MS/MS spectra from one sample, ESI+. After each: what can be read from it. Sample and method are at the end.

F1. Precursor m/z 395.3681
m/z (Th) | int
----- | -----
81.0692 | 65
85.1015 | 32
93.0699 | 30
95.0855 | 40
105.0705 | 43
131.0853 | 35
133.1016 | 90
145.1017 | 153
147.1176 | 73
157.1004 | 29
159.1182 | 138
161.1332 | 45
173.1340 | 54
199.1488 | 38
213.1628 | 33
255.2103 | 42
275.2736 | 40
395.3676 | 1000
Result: Ion formula probably C29H47+. Class: Steroids and steroid derivatives. Estimated probability 0.88. tR 7.0 min.
Annotated peaks: 395.3676 C29H47+ precursor; 275.2736 C20H35+; 255.2103 C19H27+; 199.1488 C15H19+; 161.1332 C12H17+; 157.1004 C12H13+; 147.1176 C11H15+; 145.1017 C11H13+; 133.1016 C10H13+; 131.0853 C10H11+; 105.0705 C8H9+; 95.0855 C7H11+; 93.0699 C7H9+; 85.1015 C6H13+; 81.0692 C6H9+
Chance of each structure: 0.19 Ikshusterol, CCC(CCC(C)C1CCC2C3C(O)C=C4CC(O)CCC4(C)C3CCC12C)C(C)C as [M+H-2H2O]+; 0.04 Stigmast-4-ene-3,6-diol, CCC(CCC(C)C1CCC2C3CC(O)C4=CC(O)CCC4(C)C3CCC12C)C(C)C as [M+H-2H2O]+; 0.04 CCC(CCC(C)C1CCC2C3C=CC4=CC=CCC4(C)C3CCC12C)C(C)C as [M+H]+; 0.73 none of these

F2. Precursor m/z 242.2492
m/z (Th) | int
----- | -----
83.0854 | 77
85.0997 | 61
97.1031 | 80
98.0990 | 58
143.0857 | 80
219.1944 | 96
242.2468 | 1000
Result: The ion is C15H32NO+. A better scan would help confirm this. tR 7.5 min.

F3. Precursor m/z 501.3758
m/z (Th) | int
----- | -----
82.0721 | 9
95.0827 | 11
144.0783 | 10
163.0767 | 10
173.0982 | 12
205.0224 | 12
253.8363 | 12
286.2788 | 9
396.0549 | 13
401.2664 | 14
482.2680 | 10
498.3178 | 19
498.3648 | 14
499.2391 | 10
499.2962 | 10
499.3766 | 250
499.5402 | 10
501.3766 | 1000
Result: Ion formula probably C26H54NaO7+. Another ion of the same compound would help confirm this. tR 7.0 min.

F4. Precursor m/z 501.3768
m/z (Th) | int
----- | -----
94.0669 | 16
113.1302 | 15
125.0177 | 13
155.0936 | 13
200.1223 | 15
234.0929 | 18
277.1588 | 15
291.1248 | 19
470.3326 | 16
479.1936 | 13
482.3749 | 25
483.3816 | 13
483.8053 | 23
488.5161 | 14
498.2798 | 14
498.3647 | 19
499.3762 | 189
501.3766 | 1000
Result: Ion formula probably C26H54NaO7+. Another ion of the same compound would help confirm this. tR 7.0 min.

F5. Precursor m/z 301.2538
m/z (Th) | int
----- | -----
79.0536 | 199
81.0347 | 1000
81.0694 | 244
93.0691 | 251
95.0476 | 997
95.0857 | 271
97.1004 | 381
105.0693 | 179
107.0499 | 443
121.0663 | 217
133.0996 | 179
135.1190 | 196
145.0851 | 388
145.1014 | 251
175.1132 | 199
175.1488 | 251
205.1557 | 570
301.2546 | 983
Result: The ion is C21H33O+. A better scan would help confirm this. tR 7.1 min.

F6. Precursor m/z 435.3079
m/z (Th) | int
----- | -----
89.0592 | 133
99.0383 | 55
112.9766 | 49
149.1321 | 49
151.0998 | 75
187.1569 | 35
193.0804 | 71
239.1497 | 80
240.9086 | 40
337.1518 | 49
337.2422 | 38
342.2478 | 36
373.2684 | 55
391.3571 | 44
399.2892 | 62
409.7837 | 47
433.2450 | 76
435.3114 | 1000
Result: Fragments with one fitting formula: 149.1321 C11H17+, 89.0592 C4H9O2+. Often a marker: 89.0592 (polyethylene glycol unit); isomers are possible. tR 7.3 min.

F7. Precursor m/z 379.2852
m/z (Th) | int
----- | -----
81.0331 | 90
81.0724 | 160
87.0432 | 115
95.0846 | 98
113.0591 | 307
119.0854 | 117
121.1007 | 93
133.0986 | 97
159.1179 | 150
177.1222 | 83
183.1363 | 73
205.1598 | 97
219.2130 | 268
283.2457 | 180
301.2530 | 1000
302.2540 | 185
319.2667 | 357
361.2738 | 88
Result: C23H39O4+; most likely C23H38O4 as [M+H]+. No structure assigned. A better scan would help confirm this. Estimated probability 0.81. tR 7.1 min.
Annotated peaks: 361.2738 C23H37O3+; 301.2530 C21H33O+; 205.1598 C14H21O+; 159.1179 C12H15+; 121.1007 C9H13+; 119.0854 C9H11+; 113.0591 C6H9O2+; 87.0432 C4H7O2+; 81.0331 C5H5O+
Chance of each structure for C23H38O4 [M+H]+: 0.39 Persenone A, CCCCCC=CCC=CCCCCCC=CC(=O)CC(O)COC(C)=O; 0.61 none of these

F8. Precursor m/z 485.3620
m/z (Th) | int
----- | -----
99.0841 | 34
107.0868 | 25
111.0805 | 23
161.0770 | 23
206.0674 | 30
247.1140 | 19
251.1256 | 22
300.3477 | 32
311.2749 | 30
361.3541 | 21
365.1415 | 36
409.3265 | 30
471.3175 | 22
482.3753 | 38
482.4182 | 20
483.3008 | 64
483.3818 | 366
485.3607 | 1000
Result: Ion formula probably C31H49O4+. A better scan would help confirm this. tR 7.4 min.

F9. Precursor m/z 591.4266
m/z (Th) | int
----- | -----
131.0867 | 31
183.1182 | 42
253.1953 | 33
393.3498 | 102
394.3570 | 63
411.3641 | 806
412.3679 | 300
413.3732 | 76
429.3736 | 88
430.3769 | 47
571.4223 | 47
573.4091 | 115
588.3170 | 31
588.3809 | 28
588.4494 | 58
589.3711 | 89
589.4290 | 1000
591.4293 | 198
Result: Ion formula probably C35H59O7+. tR 7.1 min.

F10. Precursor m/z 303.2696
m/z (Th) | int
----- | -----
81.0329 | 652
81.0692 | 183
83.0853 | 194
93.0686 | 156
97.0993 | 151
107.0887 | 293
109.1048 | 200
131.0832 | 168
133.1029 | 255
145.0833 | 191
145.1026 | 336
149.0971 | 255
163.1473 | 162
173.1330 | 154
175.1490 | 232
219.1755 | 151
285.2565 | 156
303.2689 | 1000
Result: Ion formula probably C21H35O+. tR 7.2 min.

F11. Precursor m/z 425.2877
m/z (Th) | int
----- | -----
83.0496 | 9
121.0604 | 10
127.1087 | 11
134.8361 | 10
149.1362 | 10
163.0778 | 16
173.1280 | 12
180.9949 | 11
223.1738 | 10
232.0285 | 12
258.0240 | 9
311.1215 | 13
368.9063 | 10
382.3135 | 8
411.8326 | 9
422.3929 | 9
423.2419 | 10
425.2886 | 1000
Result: Ion formula probably C22H42NaO6+. A better scan would help confirm this. tR 7.3 min.

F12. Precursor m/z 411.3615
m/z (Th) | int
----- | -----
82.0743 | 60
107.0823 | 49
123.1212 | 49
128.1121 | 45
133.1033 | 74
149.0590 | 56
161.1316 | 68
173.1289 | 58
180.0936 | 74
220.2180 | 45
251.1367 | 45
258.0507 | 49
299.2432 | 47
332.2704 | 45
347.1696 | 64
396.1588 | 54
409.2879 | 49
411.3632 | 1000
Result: Ion formula probably C29H47O+. A better scan would help confirm this. tR 7.1 min.

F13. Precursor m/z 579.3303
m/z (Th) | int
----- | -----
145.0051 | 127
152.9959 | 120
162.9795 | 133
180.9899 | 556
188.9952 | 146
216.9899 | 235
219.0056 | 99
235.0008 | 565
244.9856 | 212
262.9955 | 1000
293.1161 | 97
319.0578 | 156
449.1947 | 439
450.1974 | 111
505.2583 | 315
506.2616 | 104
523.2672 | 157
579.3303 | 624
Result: Ion formula probably C28H52O10P+. Estimated probability 0.67. tR 7.3 min.
Annotated peaks: 579.3303 C28H52O10P+ precursor; 523.2672 C24H44O10P+; 505.2583 C24H42O9P+; 449.1947 C20H34O9P+; 293.1161 C12H22O6P+; 262.9955 C8H8O8P+; 244.9856 C8H6O7P+; 235.0008 C7H8O7P+; 219.0056 C7H8O6P+; 216.9899 C7H6O6P+; 188.9952 C6H6O5P+; 180.9899 C4H6O6P+; 162.9795 C4H4O5P+; 152.9959 C3H6O5P+; 145.0051 C5H6O3P+

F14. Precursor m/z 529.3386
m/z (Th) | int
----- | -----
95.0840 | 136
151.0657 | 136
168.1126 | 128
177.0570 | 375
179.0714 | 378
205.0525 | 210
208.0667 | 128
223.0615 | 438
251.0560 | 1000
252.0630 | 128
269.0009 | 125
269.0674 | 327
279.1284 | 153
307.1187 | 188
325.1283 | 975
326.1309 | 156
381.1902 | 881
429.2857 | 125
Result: Ion formula probably C28H49O9+. A better scan would help confirm this. Some main peaks are unassigned, so the spectrum may be mixed. tR 7.5 min.

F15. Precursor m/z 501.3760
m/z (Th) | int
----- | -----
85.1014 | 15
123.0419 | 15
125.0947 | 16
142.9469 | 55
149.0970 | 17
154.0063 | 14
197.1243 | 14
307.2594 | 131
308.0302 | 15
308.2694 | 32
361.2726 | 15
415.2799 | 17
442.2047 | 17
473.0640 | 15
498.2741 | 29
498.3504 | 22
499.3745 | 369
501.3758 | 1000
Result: Ion formula probably C26H54NaO7+. Another ion of the same compound would help confirm this. tR 7.2 min.

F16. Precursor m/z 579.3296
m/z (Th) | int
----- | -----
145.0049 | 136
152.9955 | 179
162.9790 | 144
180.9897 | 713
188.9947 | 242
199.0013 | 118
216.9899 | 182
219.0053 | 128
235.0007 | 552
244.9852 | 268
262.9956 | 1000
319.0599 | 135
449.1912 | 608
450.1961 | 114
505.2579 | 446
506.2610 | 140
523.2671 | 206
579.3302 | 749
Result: Ion formula probably C28H52O10P+. Estimated probability 0.67. tR 7.3 min.
Annotated peaks: 579.3302 C28H52O10P+ precursor; 523.2671 C24H44O10P+; 505.2579 C24H42O9P+; 262.9956 C8H8O8P+; 244.9852 C8H6O7P+; 235.0007 C7H8O7P+; 219.0053 C7H8O6P+; 216.9899 C7H6O6P+; 199.0013 C4H8O7P+; 188.9947 C6H6O5P+; 180.9897 C4H6O6P+; 162.9790 C4H4O5P+; 152.9955 C3H6O5P+; 145.0049 C5H6O3P+

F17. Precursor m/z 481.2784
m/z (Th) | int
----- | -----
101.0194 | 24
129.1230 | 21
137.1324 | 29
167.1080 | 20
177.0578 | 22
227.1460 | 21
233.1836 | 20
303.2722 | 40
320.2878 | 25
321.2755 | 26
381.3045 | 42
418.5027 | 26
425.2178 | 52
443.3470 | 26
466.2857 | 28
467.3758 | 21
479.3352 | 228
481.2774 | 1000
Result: Ion formula probably C24H42NaO8+. Another ion of the same compound would help confirm this. tR 7.3 min.

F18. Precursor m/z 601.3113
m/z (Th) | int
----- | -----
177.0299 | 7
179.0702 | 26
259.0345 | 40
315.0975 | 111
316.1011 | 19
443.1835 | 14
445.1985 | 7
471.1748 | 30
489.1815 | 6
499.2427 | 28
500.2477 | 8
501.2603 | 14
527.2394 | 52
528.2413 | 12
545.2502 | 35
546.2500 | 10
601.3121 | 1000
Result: C28H51NaO10P+; most likely C28H51O10P as [M+Na]+. No structure assigned. Estimated probability 0.84. tR 7.3 min.
Annotated peaks: 601.3121 C28H51NaO10P+ precursor; 545.2502 C24H43NaO10P+; 527.2394 C24H41NaO9P+; 499.2427 C23H41NaO8P+; 471.1748 C20H33NaO9P+; 315.0975 C12H21NaO6P+; 259.0345 C8H13NaO6P+; 179.0702 C10H11O3+; 177.0299 C4H11NaO4P+

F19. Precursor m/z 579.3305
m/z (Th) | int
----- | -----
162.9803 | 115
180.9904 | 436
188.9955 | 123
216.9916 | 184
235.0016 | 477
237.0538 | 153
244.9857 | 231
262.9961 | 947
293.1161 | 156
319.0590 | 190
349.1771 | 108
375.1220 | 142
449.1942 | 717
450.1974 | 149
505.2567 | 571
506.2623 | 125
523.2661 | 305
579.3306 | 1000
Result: Ion formula probably C28H52O10P+. Estimated probability 0.67. tR 7.4 min.
Annotated peaks: 579.3306 C28H52O10P+ precursor; 523.2661 C24H44O10P+; 505.2567 C24H42O9P+; 449.1942 C20H34O9P+; 349.1771 C16H30O6P+; 293.1161 C12H22O6P+; 262.9961 C8H8O8P+; 244.9857 C8H6O7P+; 188.9955 C6H6O5P+; 180.9904 C4H6O6P+

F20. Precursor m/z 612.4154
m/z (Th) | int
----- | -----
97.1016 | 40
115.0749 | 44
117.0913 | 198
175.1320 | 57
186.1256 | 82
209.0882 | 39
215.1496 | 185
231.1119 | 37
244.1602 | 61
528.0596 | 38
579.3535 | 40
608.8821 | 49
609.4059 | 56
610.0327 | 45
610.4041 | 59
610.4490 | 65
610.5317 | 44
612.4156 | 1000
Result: Fragments with one fitting formula: 117.0913 C6H13O2+, 97.1016 C7H13+. tR 7.4 min.

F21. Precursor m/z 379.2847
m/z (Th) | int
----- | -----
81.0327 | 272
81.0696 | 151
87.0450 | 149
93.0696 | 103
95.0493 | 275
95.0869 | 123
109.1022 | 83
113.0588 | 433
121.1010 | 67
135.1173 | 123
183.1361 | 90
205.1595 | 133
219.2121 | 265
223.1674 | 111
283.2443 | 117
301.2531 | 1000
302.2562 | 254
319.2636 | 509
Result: Tentatively Persenone A, CCCCCC=CCC=CCCCCCC=CC(=O)CC(O)COC(C)=O or a related isomer (C23H38O4, [M+H]+). Estimated probability 0.51. tR 7.1 min.
Annotated peaks: 319.2636 C21H35O2+; 301.2531 C21H33O+; 205.1595 C14H21O+; 135.1173 C10H15+; 121.1010 C9H13+; 109.1022 C8H13+; 95.0493 C6H7O+; 93.0696 C7H9+; 87.0450 C4H7O2+; 81.0696 C6H9+; 81.0327 C5H5O+
Chance of each structure for C23H38O4 [M+H]+: 0.51 Persenone A, CCCCCC=CCC=CCCCCCC=CC(=O)CC(O)COC(C)=O; 0.49 none of these

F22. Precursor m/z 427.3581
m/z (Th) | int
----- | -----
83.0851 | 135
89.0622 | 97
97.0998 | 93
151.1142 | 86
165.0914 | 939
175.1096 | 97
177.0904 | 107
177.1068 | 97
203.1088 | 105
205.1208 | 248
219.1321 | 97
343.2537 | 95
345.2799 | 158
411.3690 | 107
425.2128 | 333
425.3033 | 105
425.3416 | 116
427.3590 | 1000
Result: C29H47O2+; most likely C29H46O2 as [M+H]+. No structure assigned. tR 7.4 min.

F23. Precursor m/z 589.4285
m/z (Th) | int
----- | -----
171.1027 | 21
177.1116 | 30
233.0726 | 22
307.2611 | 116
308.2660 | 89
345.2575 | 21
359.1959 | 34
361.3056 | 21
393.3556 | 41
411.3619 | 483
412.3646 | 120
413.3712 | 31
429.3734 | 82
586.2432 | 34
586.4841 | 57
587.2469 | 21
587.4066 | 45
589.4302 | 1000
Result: No annotation. tR 7.2 min.

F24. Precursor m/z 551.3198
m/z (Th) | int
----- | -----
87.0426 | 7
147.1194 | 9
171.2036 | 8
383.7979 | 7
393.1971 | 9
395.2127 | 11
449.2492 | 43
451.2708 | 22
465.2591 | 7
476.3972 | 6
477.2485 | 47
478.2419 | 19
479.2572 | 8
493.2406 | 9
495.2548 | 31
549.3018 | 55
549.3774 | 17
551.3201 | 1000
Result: Ion formula probably C28H48NaO9+. Another ion of the same compound would help confirm this. tR 7.5 min.

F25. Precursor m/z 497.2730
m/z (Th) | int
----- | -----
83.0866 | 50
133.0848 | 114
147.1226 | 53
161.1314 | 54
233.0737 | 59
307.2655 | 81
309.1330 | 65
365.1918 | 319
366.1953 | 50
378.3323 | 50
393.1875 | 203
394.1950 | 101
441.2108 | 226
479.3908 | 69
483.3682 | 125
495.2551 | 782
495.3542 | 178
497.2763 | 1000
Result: Precursor loses C4H8 to 441.2108. tR 7.2 min.

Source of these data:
Organism: Homo sapiens
Instrument: maXis
Study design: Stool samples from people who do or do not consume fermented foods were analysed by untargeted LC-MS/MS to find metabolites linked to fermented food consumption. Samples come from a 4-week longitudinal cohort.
Material: feces
Study: Danone fermentation study
